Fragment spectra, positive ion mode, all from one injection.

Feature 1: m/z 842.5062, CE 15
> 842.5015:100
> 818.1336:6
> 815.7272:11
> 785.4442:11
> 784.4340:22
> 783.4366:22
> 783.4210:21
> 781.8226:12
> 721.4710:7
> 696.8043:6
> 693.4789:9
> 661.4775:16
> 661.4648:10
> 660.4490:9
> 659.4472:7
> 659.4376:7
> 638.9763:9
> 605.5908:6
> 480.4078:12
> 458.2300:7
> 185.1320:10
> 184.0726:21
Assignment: Losses from the precursor: C3H9N to 783.4366. No confident formula. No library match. tR 695 s.

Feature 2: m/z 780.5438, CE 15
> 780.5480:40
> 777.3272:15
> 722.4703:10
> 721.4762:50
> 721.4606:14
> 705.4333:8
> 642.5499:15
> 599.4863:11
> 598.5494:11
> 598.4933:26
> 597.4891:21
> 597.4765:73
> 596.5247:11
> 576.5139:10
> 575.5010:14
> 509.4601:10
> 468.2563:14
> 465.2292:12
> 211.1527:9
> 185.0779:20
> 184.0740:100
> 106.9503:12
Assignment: Tentative composition C42H80NNaO8P+. This scan alone may not settle the call. Confidence 0.77. tR 700 s.
Fragment ions: 780.5480: C42H80NNaO8P+ (precursor); 721.4762: C39H71NaO8P+ loss of C3H9N; 598.4933: C33H70NNaO4P+; 575.5010: C35H68NaO4+; 509.4601: C33H60NNaO+•

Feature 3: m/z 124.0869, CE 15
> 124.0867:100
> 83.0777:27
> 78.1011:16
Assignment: Tentative composition C6H10N3+. This scan alone may not settle the call. tR 678 s.

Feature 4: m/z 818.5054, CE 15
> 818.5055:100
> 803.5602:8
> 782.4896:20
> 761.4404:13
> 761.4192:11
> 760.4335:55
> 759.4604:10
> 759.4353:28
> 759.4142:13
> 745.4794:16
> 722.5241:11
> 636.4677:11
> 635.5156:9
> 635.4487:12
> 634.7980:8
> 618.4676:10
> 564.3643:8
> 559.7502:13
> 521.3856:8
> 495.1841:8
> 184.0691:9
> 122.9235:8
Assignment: Losses from the precursor: 2 H2O to 782.4896, C3H9N to 759.4353. No confident formula. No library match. tR 728 s.

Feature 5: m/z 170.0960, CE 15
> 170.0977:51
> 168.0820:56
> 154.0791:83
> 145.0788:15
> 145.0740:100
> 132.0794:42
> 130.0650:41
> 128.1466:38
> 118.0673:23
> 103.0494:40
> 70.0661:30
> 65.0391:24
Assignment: Ion formula C12H12N+; adduct and structure open. This scan alone may not settle the call. tR 696 s.

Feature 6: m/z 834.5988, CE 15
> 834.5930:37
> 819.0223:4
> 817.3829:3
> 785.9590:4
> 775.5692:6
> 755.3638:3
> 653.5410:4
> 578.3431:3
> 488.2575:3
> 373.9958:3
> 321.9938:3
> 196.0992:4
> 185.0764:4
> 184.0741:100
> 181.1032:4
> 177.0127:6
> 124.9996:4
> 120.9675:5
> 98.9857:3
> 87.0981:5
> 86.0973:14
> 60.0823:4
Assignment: [M+H]+ of PC 40:6, C48H84NO8P. This scan alone may not settle the call. Confidence 0.91. tR 683 s.
Fragment ions: 834.5930: C48H85NO8P+ (precursor); 184.0741: C5H15NO4P+; 124.9996: C2H6O4P+; 86.0973: C5H12N+

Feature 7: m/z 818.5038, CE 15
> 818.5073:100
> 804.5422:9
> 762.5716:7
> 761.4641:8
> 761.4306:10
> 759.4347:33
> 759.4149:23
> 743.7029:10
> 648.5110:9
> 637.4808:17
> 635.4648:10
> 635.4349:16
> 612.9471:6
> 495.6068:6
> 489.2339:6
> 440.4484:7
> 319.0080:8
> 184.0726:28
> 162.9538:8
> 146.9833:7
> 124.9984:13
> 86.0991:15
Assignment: Tentative composition C44H78KNO8P+. This ion alone may not settle the call. tR 721 s.

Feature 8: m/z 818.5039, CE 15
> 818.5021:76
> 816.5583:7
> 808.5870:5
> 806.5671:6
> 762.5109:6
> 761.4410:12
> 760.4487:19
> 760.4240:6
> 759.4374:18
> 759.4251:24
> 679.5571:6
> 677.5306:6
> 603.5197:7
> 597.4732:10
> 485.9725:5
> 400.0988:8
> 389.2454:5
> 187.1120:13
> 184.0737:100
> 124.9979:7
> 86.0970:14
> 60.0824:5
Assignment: Losses from the precursor: C3H9N to 759.4374. No confident formula. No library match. tR 744 s.

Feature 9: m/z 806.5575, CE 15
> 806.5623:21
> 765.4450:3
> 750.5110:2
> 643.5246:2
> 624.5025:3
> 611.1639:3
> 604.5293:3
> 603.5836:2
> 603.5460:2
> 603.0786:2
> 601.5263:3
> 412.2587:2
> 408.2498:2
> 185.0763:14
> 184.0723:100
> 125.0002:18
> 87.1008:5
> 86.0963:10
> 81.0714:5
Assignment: Tentative composition C46H79NO8P+. The selected precursor is its M+2 isotope peak. tR 700 s.

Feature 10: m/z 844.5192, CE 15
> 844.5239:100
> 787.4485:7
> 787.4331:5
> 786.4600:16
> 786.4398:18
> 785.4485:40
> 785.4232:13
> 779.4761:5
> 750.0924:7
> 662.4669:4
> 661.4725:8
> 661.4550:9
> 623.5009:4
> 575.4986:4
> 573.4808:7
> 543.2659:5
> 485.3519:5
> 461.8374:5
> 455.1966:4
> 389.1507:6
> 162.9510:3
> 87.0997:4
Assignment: Tentative composition C46H80KNO8P+. This ion alone may not settle the call. tR 741 s.

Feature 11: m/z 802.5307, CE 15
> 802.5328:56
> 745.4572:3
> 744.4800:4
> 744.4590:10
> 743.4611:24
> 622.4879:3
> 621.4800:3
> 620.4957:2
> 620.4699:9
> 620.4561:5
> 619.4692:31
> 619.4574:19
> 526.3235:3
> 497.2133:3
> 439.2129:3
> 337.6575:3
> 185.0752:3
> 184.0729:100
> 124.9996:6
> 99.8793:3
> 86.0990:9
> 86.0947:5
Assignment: Ion formula C44H78NNaO8P+; adduct and structure open. This scan alone may not settle the call. Confidence 0.93. tR 739 s.
Fragment ions: 802.5328: C44H78NNaO8P+ (precursor); 744.4590: C40H68NNaO8P+ loss of C4H10; 743.4611: C41H69NaO8P+ loss of C3H9N

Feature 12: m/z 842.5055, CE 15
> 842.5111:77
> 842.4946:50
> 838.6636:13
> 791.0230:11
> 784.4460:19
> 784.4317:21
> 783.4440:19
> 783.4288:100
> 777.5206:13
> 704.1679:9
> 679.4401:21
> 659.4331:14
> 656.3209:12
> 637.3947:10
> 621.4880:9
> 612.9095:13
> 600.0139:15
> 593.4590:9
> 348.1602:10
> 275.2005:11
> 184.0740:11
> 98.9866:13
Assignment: Ion formula C46H78KNO8P+; adduct and structure open. This ion alone may not settle the call. tR 720 s.

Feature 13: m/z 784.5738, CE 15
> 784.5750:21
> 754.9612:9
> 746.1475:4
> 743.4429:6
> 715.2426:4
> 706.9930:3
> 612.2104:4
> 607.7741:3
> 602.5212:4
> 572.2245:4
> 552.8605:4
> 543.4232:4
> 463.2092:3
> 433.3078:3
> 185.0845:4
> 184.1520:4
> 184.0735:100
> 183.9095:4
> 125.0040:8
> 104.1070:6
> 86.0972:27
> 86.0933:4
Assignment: No confident formula. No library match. tR 688 s.

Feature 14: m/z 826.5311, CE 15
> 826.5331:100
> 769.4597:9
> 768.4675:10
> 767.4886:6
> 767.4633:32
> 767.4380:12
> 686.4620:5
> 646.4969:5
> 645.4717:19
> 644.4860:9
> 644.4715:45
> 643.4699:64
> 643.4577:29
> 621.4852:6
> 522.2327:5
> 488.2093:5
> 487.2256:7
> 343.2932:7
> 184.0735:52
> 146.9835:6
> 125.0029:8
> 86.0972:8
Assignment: Tentative composition C46H78NNaO8P+. Confidence 0.59. tR 699 s.
Fragment ions: 826.5331: C46H78NNaO8P+ (precursor); 767.4633: C43H69NaO8P+ loss of C3H9N; 487.2256: C27H36O6P+; 86.0972: C5H12N+

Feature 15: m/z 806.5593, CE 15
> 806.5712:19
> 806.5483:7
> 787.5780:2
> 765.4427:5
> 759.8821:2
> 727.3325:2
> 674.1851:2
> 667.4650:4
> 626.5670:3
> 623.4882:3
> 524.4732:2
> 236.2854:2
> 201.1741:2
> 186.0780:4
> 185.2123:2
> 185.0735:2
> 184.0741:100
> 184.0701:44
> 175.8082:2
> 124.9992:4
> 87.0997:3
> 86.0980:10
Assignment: Likely the lipid PC 38:7 (C46H78NO8P, [M+H]+). The selected precursor is its M+2 isotope peak. Confidence 0.87. tR 728 s.

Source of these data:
Acquired on: Waters SYNAPT G2-S
